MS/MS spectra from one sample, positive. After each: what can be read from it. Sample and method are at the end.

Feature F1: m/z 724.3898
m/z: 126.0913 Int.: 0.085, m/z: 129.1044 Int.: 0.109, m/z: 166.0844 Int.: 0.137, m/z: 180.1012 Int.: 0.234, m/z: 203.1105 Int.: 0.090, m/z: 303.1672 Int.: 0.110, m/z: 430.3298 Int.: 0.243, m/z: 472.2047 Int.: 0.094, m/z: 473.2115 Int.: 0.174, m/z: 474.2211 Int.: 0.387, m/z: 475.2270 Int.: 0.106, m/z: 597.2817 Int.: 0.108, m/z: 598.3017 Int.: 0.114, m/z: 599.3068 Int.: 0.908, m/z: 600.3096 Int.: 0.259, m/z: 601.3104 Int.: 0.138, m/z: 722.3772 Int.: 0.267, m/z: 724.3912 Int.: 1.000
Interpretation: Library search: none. Candidate ion formulas, none certain: C37H58NO13+ (score 0.15, explains 92%). Observed at 317 s.

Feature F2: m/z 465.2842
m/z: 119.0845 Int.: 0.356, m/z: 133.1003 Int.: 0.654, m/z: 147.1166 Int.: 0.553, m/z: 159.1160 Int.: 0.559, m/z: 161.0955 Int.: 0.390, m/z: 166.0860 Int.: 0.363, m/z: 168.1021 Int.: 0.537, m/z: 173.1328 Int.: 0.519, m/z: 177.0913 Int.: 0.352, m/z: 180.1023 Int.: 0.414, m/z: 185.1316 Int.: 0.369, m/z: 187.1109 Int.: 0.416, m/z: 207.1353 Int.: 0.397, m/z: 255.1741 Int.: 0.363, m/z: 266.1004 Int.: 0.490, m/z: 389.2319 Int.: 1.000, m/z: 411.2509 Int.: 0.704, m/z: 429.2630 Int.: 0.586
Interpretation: Tentative composition C26H41O7+. (p = 0.55). Observed at 331 s.
Peaks: 429.2630: C26H37O5+ (2 H2O lost); 411.2509: C26H35O4+ (3 H2O lost); 389.2319: C23H33O5+ (C3H8O2 lost); 255.1741: C18H23O+; 187.1109: C13H15O+; 185.1316: C14H17+; 177.0913: C11H13O2+; 173.1328: C13H17+; 161.0955: C11H13O+; 159.1160: C12H15+; 147.1166: C11H15+; 133.1003: C10H13+; 119.0845: C9H11+
Chance of each structure for C26H40O7 [M+H]+: 19-(alpha-glucopyranosyloxy)isopimara-7,15-dien-3-one, C=CC1(C)CCC2C(=CCC3C(C)(COC4OC(CO)C(O)C(O)C4O)C(=O)CCC23C)C1: 0.21; not listed: 0.79

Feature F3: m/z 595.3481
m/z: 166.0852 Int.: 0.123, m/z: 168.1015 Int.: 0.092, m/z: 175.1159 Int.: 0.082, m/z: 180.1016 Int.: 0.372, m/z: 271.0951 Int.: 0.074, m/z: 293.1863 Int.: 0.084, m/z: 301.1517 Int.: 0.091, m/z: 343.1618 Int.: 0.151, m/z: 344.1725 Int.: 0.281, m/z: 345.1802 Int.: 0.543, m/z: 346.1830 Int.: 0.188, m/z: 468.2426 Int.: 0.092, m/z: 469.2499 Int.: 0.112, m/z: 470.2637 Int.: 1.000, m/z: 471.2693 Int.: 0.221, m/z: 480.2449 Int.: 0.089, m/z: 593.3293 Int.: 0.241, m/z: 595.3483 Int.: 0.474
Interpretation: Tentative composition C33H47N4O6+. Likely class: Tetrapyrroles and derivatives. (p = 0.53). Observed at 355 s.
Peaks: 595.3483: C33H47N4O6+ (precursor); 480.2449: C27H34N3O5+ (C6H13NO lost); 469.2499: C30H33N2O3+ (C3H14N2O3 lost); 345.1802: C19H25N2O4+; 293.1863: C16H25N2O3+; 168.1015: C9H14NO2+; 166.0852: C9H12NO2+

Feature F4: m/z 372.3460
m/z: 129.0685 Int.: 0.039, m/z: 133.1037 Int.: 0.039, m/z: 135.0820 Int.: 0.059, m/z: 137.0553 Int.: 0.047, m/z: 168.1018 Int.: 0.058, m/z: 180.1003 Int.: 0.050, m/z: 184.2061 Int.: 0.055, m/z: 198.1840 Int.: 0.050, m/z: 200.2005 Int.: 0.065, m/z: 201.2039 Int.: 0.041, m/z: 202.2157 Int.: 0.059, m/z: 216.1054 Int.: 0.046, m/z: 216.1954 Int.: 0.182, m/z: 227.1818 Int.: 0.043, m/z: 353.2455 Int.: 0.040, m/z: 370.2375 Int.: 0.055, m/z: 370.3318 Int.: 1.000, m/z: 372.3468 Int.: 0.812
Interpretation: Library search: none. Candidate ion formulas, none certain: C22H46NO3+ (score 0.60, explains 61%). Under C22H46NO3+: assigned ions: 216.1954 C12H26NO2+, 202.2157 C12H28NO+, 200.2005 C12H26NO+, 198.1840 C12H24NO+, 184.2061 C12H26N+. Observed at 360 s.

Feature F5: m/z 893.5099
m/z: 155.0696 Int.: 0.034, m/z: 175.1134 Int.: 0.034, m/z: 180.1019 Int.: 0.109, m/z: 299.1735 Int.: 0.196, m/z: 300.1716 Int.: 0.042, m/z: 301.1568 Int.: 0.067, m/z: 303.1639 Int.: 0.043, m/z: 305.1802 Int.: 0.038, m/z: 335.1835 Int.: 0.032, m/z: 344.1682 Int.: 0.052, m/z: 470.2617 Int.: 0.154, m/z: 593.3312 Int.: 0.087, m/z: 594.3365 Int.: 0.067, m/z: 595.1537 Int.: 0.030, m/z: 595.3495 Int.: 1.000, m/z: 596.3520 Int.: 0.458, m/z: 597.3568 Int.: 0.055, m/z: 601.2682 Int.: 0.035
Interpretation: Tentative composition C53H65N8O5+. (p = 0.53). Observed at 362 s.
Peaks: 303.1639: C12H23N4O5+
Chance of each structure for C53H64N8O5 [M+H]+: CCc1ccncc1-c1c2c3cc(ccc3n1CC)-c1cccc(c1)CC(NC(=O)C(C(C)C)N(C)C(=O)CCN=C=Nc1ccccc1C)C(=O)N1CCCC(N1)C(=O)OCC(C)(C)C2: 0.22; CCc1ccncc1-c1c2c3cc(ccc3n1CC)-c1cccc(c1)CC(NC(=O)C(C(C)C)N(C)C(=O)CCN=C=NCc1ccccc1)C(=O)N1CCCC(N1)C(=O)OCC(C)(C)C2: 0.17; not listed: 0.61

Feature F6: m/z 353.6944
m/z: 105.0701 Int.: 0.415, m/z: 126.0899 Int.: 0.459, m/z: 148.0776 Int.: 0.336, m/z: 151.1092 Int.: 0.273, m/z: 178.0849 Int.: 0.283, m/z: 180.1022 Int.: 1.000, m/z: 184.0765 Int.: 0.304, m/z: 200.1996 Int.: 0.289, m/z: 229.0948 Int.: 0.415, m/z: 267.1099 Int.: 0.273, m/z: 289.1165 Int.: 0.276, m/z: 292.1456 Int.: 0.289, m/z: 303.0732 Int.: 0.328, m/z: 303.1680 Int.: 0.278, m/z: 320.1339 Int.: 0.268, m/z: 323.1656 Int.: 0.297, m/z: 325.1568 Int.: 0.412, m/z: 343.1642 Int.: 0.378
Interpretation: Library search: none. No formula scored well. By mass alone: 105.0701 C8H9+. Observed at 362 s.

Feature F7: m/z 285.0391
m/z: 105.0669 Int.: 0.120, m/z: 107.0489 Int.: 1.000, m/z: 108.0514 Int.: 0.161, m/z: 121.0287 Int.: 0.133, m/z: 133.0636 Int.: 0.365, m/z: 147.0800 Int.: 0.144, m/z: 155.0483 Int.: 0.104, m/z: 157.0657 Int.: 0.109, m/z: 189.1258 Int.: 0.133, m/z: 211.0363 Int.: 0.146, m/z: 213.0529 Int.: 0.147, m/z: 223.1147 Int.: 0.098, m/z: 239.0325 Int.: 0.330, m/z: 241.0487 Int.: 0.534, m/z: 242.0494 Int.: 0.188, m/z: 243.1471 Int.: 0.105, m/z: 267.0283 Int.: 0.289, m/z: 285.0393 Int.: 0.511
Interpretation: Ion formula C15H9O6+; adduct and structure open. Observed at 412 s.

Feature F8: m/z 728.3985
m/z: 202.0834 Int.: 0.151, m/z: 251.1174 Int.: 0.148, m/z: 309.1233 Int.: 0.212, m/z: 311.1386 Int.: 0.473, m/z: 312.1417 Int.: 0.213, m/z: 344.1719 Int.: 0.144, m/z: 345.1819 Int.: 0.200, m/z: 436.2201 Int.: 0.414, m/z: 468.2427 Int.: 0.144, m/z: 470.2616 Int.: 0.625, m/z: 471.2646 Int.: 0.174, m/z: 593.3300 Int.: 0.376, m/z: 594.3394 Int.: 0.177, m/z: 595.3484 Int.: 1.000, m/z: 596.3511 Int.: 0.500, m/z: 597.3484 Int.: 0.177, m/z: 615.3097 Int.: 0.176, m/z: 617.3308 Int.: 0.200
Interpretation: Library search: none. No formula scored well. Mass differences fit C5H8O4 to 596.3511. Observed at 425 s.

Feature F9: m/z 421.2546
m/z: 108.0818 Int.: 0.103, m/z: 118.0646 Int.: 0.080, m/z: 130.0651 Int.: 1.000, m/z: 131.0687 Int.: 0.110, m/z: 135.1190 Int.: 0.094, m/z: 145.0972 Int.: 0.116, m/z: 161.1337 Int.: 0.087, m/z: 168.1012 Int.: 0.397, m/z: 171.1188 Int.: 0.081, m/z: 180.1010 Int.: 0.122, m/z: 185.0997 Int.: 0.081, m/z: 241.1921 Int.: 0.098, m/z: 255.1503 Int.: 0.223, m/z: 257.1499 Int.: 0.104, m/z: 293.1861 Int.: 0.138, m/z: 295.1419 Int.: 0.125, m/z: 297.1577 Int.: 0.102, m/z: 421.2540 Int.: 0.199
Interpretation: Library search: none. No formula scored well. By mass alone: 130.0651 C9H8N+, 108.0818 C7H10N+. Possible markers: 130.0651 (indole methylene). Observed at 433 s.

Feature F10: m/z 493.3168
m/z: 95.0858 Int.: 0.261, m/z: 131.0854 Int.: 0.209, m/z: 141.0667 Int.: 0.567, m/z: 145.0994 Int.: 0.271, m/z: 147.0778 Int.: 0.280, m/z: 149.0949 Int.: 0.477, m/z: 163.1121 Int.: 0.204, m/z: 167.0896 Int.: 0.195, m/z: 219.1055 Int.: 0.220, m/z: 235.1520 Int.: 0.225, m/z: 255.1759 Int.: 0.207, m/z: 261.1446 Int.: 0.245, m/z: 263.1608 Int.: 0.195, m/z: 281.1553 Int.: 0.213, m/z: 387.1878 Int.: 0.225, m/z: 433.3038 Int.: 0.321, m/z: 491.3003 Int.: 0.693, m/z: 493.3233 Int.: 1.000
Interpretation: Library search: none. No formula scored well. By mass alone: 131.0854 C10H11+, 95.0858 C7H11+. Observed at 437 s.

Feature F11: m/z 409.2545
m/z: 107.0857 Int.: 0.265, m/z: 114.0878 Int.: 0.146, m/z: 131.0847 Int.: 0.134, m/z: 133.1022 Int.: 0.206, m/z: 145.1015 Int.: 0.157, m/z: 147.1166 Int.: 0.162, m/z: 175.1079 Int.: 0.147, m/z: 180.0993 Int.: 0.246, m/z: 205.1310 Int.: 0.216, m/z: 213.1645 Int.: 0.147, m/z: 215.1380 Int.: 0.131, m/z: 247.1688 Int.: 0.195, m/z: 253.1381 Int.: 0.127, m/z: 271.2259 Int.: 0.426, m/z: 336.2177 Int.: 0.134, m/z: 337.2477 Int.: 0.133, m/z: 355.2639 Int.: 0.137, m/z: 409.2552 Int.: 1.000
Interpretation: Possibly a dimer of the ion at 205.1310. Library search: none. No formula scored well. By mass alone: 147.1166 C11H15+, 145.1015 C11H13+, 107.0857 C8H11+. Observed at 452 s.

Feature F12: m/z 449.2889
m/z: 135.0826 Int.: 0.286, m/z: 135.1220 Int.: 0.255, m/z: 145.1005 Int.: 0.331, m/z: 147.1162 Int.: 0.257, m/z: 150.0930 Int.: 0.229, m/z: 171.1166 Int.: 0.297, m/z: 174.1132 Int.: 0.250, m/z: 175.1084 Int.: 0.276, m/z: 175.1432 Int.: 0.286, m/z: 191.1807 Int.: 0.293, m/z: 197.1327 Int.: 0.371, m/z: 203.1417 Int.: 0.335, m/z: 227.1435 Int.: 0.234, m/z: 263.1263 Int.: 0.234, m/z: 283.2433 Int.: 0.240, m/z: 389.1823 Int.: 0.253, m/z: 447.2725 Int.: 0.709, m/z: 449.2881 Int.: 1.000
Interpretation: Tentative composition C26H41O6+. A better scan would help confirm this. Observed at 466 s.

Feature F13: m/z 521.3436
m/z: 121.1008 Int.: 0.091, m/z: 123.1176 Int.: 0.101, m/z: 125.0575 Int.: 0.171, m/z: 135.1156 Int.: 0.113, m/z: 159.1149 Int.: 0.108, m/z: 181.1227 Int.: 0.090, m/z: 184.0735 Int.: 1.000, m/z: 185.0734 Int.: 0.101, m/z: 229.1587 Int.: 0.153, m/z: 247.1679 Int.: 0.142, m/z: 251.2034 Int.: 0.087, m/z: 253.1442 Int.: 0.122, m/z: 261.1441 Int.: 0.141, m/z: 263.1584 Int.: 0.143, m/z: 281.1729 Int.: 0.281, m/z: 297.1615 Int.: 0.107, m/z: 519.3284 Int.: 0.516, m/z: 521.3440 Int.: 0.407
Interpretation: Ion C26H51NO7P+, likely [M+H]+ of C26H50NO7P; structure open. The selected precursor is its M+1 isotope peak. (p = 0.81). Observed at 518 s.

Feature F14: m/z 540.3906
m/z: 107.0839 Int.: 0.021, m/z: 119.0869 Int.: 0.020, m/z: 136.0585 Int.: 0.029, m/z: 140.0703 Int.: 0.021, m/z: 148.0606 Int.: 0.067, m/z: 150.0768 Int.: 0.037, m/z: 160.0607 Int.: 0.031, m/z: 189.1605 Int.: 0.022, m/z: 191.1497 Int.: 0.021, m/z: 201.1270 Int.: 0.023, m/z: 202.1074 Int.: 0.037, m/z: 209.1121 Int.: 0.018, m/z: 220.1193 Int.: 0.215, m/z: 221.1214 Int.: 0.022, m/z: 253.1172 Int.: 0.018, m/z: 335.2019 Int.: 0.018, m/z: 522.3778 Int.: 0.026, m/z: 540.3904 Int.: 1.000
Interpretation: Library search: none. No formula scored well. Mass differences fit H2O to 522.3778. Observed at 552 s.

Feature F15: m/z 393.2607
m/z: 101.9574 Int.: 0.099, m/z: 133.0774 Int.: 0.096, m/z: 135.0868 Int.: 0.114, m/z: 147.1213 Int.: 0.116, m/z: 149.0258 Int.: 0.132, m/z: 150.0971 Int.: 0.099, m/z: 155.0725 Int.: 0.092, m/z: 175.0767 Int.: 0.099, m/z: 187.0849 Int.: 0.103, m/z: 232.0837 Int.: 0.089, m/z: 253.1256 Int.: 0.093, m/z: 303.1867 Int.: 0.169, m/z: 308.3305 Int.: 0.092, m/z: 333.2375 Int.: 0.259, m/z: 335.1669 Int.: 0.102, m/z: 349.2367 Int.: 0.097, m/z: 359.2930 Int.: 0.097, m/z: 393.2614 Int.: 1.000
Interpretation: Tentative composition C23H37O5+. A better scan would help confirm this. Observed at 678 s.

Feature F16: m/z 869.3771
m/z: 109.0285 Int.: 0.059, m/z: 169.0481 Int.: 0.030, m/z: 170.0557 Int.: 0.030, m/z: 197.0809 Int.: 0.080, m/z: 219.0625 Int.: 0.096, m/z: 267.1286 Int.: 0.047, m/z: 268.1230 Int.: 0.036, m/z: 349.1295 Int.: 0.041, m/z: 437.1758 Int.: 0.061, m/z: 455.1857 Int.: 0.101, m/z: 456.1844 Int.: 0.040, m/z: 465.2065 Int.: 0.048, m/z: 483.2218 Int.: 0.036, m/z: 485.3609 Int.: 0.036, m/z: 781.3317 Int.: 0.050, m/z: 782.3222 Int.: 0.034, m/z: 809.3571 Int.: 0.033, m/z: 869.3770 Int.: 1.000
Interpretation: Tentative composition C40H62NaO19+. (p = 0.58). Observed at 729 s.
Peaks: 869.3770: C40H62NaO19+ (precursor); 781.3317: C38H53O17+ (C2H9NaO2 lost); 349.1295: C18H21O7+; 219.0625: C10H12NaO4+; 197.0809: C10H13O4+; 109.0285: C6H5O2+
Chance of each structure for C40H62O19 [M+Na]+: Sucrose acetate isobutyrate, CC(=O)OCC1OC(OC2(COC(C)=O)OC(COC(=O)C(C)C)C(OC(=O)C(C)C)C2OC(=O)C(C)C)C(OC(=O)C(C)C)C(OC(=O)C(C)C)C1OC(=O)C(C)C: 0.39; CC(=O)OCC1OC(OC2(COC(=O)C(C)C)OC(COC(C)=O)C(OC(=O)C(C)C)C2OC(=O)C(C)C)C(OC(=O)C(C)C)C(OC(=O)C(C)C)C1OC(=O)C(C)C: 0.05; not listed: 0.56

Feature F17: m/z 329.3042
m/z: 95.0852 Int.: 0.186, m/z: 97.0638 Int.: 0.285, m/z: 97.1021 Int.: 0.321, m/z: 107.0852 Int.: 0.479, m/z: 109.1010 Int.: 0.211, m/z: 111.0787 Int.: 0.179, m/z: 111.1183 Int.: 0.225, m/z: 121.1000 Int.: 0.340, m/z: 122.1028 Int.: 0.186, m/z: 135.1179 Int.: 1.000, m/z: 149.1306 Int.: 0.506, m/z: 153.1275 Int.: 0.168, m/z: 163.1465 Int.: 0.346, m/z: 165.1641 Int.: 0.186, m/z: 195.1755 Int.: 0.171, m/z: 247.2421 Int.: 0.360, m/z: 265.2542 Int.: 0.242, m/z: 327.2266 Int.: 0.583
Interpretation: Ion C20H41O3+, likely [M+H]+ of C20H40O3; structure open. Observed at 743 s.

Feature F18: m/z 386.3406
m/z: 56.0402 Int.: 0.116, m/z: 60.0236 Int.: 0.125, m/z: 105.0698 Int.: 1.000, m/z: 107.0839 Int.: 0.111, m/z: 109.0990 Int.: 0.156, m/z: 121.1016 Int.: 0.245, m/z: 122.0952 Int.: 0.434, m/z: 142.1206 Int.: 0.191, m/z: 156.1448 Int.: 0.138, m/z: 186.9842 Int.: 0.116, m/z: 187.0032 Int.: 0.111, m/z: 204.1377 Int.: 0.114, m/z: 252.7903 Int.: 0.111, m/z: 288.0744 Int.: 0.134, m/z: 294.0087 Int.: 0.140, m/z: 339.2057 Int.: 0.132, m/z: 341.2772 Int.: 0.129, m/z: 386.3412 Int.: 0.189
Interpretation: Ion C26H44NO+, likely [M+H]+ of C26H43NO; structure open. Observed at 789 s.

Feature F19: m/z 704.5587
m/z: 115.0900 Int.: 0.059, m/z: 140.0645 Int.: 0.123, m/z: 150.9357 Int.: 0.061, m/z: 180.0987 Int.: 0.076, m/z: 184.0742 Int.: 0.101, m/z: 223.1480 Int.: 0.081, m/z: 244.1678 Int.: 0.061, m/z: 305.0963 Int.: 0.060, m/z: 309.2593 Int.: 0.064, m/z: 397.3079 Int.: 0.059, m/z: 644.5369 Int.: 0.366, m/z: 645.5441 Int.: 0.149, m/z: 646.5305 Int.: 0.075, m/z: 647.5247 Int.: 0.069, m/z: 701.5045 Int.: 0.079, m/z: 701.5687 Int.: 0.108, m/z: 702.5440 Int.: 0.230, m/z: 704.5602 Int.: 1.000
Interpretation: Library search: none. No formula scored well. Mass differences fit C2H4O2 to 644.5369. Observed at 795 s.

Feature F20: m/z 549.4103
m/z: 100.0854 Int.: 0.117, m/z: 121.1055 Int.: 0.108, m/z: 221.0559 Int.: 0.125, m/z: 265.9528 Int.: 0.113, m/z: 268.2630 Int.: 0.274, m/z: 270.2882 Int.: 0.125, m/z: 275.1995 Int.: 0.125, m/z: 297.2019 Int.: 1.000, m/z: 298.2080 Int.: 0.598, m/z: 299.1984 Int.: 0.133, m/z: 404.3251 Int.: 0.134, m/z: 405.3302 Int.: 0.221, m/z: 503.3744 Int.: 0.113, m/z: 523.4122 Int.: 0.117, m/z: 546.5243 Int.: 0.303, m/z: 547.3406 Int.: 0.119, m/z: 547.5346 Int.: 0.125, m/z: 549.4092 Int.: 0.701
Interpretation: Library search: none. No formula scored well. By mass alone: 100.0854 C4H10N3+. Observed at 797 s.

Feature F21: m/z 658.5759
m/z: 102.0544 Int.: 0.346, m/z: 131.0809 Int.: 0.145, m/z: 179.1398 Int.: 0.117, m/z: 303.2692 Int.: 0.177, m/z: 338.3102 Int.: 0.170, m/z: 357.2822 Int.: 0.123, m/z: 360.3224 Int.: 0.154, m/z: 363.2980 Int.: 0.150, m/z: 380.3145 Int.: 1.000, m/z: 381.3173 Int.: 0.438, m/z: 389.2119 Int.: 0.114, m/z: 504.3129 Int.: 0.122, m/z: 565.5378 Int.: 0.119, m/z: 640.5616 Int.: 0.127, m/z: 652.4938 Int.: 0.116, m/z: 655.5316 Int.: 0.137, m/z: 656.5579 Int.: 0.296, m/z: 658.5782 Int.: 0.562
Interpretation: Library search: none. No formula scored well. Mass differences fit H2O to 640.5616. By mass alone: 102.0544 C4H8NO2+. Observed at 800 s.

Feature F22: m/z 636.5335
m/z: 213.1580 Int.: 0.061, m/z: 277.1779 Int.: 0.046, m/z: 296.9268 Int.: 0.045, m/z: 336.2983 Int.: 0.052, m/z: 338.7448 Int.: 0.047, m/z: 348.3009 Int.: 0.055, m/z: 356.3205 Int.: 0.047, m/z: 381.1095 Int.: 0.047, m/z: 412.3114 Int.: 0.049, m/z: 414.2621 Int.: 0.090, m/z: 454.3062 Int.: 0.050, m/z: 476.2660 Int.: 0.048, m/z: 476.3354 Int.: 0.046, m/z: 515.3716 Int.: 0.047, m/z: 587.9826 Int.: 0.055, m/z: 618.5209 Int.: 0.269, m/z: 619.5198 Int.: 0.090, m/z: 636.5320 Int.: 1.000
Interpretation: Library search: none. No formula scored well. Mass differences fit H2O to 618.5209. Observed at 806 s.

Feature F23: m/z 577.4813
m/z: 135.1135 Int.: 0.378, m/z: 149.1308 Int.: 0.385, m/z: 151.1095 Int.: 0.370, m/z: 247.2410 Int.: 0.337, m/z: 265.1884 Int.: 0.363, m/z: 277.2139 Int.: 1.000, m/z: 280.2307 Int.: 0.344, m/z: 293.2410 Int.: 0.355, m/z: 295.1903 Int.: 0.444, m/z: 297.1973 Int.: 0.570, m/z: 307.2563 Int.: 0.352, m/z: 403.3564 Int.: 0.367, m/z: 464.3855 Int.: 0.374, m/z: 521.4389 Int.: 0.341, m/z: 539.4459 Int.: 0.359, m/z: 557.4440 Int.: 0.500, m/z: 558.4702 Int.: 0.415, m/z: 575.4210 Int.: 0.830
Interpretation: Tentative composition C36H65O5+. Much of the strong signal is not assigned to this ion. Observed at 813 s.

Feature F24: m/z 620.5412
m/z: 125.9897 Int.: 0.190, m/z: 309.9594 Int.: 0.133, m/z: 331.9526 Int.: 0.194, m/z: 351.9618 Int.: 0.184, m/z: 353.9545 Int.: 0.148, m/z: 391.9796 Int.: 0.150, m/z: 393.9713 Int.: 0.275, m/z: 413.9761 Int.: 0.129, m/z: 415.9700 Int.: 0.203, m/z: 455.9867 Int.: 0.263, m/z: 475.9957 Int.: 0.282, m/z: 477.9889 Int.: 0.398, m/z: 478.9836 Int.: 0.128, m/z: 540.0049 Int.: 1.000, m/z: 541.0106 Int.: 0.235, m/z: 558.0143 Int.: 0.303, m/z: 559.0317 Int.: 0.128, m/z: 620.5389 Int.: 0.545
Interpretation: Reads as inorganic or metal-containing ion. (p = 0.80). Observed at 822 s.

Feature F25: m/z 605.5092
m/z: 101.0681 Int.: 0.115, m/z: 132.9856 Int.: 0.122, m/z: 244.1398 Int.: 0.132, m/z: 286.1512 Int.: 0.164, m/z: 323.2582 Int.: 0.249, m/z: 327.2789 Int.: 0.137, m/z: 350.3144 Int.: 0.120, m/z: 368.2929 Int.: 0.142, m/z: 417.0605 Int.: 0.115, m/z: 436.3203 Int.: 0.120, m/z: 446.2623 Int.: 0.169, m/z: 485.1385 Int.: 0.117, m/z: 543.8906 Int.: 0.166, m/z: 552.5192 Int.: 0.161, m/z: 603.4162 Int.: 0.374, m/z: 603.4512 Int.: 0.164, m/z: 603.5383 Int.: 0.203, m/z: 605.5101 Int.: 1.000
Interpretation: Tentative composition C36H70NaO5+. Another ion of the same compound would help confirm this. Much of the strong signal is not assigned to this ion. Observed at 891 s.

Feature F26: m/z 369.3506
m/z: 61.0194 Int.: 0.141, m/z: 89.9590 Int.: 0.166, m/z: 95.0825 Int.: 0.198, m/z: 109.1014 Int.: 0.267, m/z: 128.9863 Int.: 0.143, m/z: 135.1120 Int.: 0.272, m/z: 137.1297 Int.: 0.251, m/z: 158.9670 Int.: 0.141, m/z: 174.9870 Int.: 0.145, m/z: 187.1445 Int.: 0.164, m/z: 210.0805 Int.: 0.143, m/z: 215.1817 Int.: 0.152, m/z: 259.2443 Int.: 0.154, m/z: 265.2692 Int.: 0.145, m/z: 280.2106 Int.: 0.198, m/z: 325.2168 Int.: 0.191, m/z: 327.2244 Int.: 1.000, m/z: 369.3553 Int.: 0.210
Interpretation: Ion formula C27H45+; adduct and structure open. A better scan would help confirm this. Much of the strong signal is not assigned to this ion. Observed at 897 s.

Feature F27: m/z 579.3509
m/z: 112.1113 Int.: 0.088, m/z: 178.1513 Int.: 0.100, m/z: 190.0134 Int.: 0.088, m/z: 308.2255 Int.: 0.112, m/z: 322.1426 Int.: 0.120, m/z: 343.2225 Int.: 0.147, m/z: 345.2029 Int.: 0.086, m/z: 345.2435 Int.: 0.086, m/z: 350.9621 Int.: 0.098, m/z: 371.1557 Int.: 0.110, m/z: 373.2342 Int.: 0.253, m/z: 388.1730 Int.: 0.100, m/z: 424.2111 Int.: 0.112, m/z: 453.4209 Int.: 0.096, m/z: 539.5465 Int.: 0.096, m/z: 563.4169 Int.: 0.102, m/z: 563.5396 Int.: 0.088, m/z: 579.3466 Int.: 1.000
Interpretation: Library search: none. No formula scored well. By mass alone: 112.1113 C7H14N+. Observed at 940 s.

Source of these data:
Organisms in the study include: Homo sapiens, Rattus norvegicus
Mass spectrometer: maXis
Preparation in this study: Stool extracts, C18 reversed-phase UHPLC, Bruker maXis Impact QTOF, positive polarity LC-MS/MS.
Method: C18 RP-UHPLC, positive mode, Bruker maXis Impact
Material: stool
Project: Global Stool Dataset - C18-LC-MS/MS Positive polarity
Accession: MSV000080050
